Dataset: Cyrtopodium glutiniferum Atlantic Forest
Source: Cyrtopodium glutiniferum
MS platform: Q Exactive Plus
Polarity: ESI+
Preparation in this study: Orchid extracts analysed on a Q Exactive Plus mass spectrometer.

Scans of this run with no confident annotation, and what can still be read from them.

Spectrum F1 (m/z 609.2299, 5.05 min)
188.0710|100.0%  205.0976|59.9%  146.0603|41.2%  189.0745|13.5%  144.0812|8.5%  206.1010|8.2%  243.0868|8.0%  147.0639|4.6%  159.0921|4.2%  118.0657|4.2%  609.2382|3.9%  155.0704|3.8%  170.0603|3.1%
Small ions: 146.0603 C9H8NO+, 144.0812 C10H10N+.

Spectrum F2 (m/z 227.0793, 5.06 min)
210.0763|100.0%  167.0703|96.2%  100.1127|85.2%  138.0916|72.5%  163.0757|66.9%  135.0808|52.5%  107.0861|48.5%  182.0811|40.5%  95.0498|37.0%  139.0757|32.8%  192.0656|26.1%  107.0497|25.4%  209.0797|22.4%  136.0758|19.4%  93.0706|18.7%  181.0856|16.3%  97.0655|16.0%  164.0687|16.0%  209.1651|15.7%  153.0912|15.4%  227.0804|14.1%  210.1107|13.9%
Likely Tryptophan, NC(Cc1c[nH]c2ccccc12)C(=O)O (C11H12N2O2, [M+Na]+). Another ion of the same compound would help confirm this.

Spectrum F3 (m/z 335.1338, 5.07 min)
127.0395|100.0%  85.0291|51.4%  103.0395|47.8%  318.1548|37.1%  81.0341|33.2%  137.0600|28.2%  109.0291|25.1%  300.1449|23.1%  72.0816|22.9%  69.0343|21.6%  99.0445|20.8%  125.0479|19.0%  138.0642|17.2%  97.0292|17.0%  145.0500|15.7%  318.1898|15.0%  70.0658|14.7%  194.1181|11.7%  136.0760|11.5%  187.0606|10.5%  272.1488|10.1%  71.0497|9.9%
Small ions: 145.0500 C6H9O4+, 127.0395 C6H7O3+, 109.0291 C6H5O2+, 103.0395 C4H7O3+, 99.0445 C5H7O2+, 97.0292 C5H5O2+, 85.0291 C4H5O2+, 81.0341 C5H5O+.
